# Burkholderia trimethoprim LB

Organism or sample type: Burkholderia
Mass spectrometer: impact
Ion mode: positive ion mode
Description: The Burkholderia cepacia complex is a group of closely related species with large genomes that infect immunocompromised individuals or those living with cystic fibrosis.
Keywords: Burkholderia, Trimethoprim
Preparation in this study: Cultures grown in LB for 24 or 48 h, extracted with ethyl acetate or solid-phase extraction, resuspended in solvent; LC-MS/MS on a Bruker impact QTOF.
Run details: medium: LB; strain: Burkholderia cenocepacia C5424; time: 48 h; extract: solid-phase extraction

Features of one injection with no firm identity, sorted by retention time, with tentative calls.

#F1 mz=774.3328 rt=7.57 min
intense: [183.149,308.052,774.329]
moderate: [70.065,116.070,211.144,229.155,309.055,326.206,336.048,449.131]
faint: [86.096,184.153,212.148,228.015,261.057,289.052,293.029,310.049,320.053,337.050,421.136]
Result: By mass alone: 116.070 C5H10NO2+, 70.065 C4H8N+.

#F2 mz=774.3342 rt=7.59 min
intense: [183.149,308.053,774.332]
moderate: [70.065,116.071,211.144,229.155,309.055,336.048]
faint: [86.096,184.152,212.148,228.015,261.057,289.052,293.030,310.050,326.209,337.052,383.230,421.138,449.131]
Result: By mass alone: 116.071 C5H10NO2+, 70.065 C4H8N+.

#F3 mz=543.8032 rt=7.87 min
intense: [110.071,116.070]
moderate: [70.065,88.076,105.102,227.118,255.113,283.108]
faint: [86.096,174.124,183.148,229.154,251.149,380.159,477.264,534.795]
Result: By mass alone: 116.070 C5H10NO2+, 110.071 C5H8N3+, 105.102 C4H13N2O+, 88.076 C4H10NO+, 86.096 C5H12N+, 70.065 C4H8N+. Commonly read as 110.071 (histidine immonium), 70.065 (proline immonium), though other structures fit.

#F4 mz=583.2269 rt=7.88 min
intense: [70.065 [C4H8N+],215.139 [C10H19N2O3+],284.077]
moderate: [216.142,244.130,269.055,272.160 [C12H22N3O4+],285.080,583.222 [C26H39N4O7S2+ (precursor)]]
faint: [116.070 [C5H10NO2+],127.086 [C6H11N2O+],155.081 [C7H11N2O2+],283.108]
Result: Tentative composition C26H39N4O7S2+. Estimated probability 0.51.

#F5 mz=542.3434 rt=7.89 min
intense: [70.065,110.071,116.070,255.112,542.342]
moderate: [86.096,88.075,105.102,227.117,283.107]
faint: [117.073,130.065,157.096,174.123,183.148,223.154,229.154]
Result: By mass alone: 174.123 C7H16N3O2+, 130.065 C9H8N+, 116.070 C5H10NO2+, 110.071 C5H8N3+, 105.102 C4H13N2O+, 88.075 C4H10NO+, 86.096 C5H12N+, 70.065 C4H8N+. Commonly read as 110.071 (histidine immonium), 70.065 (proline immonium), though other structures fit. Formula candidates: C27H48N3O8+ 0.39.

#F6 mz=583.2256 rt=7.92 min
intense: [215.139 [C10H19N2O3+],284.077]
moderate: [70.065 [C4H8N+],127.086 [C6H11N2O+],216.142,269.054 [C6H13N4O6S+],272.160 [C12H22N3O4+],285.079,583.223 [C26H39N4O7S2+ (precursor)]]
faint: [155.081 [C7H11N2O2+],169.132,286.075 [C12H16NO5S+],341.097 [C15H21N2O3S2+]]
Result: Tentative composition C26H39N4O7S2+. Estimated probability 0.51.

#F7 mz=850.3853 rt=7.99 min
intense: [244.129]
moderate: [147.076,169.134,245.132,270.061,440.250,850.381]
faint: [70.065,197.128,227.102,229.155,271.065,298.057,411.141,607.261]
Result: By mass alone: 169.134 C9H17N2O+, 147.076 C5H11N2O3+, 70.065 C4H8N+.

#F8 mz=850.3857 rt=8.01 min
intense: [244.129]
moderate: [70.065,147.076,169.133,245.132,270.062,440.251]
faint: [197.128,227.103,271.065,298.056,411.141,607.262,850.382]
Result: By mass alone: 169.133 C9H17N2O+, 147.076 C5H11N2O3+, 70.065 C4H8N+.

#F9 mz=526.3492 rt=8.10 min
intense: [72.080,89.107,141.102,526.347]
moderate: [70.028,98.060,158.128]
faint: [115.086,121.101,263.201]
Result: Formula candidates: C27H48N3O7+ 0.55. The first would be C27H47N3O7 as [M+H]+. If C27H48N3O7+: fragment formulas: 263.201 C17H27O2+, 158.128 C7H16N3O+, 141.102 C7H13N2O+, 121.101 C9H13+, 115.086 C5H11N2O+, 98.060 C5H8NO+, 89.107 C4H13N2+, 72.080 C4H10N+, 70.028 C3H4NO+.

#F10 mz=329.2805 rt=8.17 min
intense: [84.081 [C5H10N+],130.086 [C6H12NO2+],329.280 [C18H37N2O3+ (precursor)]]
moderate: [129.102 [C6H13N2O+],147.113 [C6H15N2O2+]]
faint: [85.084,95.085 [C7H11+]]
Result: Tentatively Lauroyl Lysine, CCCCCCCCCCCC(=O)NCCCCC(N)C(=O)O or a related isomer (C18H36N2O3, [M+H]+). Likely class: Carboxylic acids and derivatives. Estimated probability 0.63.
Candidates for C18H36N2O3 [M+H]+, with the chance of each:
0.63 Lauroyl Lysine, CCCCCCCCCCCC(=O)NCCCCC(N)C(=O)O
0.10 Lys-C12:0, CCCCCCCCCCCC(=O)NC(CCCCN)C(=O)O
0.27 other

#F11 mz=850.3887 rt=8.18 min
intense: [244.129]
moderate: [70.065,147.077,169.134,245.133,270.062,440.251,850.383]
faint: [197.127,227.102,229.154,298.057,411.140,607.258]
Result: By mass alone: 169.134 C9H17N2O+, 70.065 C4H8N+.

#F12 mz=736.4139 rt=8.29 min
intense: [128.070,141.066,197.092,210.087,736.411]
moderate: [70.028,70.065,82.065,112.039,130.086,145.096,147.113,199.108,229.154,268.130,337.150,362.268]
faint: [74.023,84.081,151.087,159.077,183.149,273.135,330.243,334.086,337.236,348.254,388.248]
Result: By mass alone: 159.077 C6H11N2O3+, 151.087 C8H11N2O+, 147.113 C6H15N2O2+, 145.096 C6H13N2O2+, 141.066 C6H9N2O2+, 112.039 C5H6NO2+, 84.081 C5H10N+, 82.065 C5H8N+, 74.023 C2H4NO2+, 70.065 C4H8N+, 70.028 C3H4NO+. Commonly read as 70.065 (proline immonium), though other structures fit.

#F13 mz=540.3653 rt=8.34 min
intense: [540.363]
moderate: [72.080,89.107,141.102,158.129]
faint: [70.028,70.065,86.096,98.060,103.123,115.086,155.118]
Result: Formula candidates: C28H50N3O7+ 0.59. The first would be C28H49N3O7 as [M+H]+. If C28H50N3O7+: assigned ions: 158.129 C7H16N3O+, 155.118 C8H15N2O+, 141.102 C7H13N2O+, 115.086 C5H11N2O+, 103.123 C5H15N2+, 98.060 C5H8NO+, 89.107 C4H13N2+, 86.096 C5H12N+, 72.080 C4H10N+, 70.065 C4H8N+, 70.028 C3H4NO+.

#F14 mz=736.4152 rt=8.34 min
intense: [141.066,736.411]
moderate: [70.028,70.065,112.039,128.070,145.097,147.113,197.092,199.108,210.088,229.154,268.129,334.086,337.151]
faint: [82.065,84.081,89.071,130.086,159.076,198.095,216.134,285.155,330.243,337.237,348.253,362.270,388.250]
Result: By mass alone: 159.076 C6H11N2O3+, 145.097 C6H13N2O2+, 141.066 C6H9N2O2+, 130.086 C6H12NO2+, 128.070 C6H10NO2+, 112.039 C5H6NO2+, 89.071 C3H9N2O+, 84.081 C5H10N+, 82.065 C5H8N+, 70.065 C4H8N+, 70.028 C3H4NO+. Commonly read as 70.065 (proline immonium), though other structures fit.

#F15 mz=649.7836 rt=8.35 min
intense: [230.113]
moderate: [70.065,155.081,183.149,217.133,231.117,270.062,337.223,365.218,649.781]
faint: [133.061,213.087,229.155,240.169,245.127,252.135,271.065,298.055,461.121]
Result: By mass alone: 155.081 C7H11N2O2+, 70.065 C4H8N+. Commonly read as 70.065 (proline immonium), though other structures fit.

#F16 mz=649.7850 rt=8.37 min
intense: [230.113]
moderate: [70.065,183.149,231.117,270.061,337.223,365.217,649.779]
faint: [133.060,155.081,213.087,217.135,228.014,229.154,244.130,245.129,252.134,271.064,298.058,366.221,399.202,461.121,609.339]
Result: By mass alone: 155.081 C7H11N2O2+, 70.065 C4H8N+. Commonly read as 70.065 (proline immonium), though other structures fit.

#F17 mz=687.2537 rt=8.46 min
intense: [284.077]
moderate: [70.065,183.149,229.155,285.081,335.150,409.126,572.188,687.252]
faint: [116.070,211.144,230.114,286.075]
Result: By mass alone: 116.070 C5H10NO2+, 70.065 C4H8N+.

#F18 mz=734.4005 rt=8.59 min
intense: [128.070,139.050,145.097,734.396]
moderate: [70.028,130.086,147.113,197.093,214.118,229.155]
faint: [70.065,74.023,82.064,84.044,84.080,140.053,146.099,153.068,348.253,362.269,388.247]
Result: By mass alone: 147.113 C6H15N2O2+, 145.097 C6H13N2O2+, 139.050 C6H7N2O2+, 130.086 C6H12NO2+, 128.070 C6H10NO2+, 82.064 C5H8N+, 74.023 C2H4NO2+, 70.065 C4H8N+, 70.028 C3H4NO+.

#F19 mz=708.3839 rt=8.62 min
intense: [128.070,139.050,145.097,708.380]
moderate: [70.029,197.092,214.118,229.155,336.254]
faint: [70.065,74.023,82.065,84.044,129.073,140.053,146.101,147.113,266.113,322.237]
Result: By mass alone: 147.113 C6H15N2O2+, 145.097 C6H13N2O2+, 139.050 C6H7N2O2+, 128.070 C6H10NO2+, 84.044 C4H6NO+, 82.065 C5H8N+, 74.023 C2H4NO2+, 70.065 C4H8N+, 70.029 C3H4NO+.
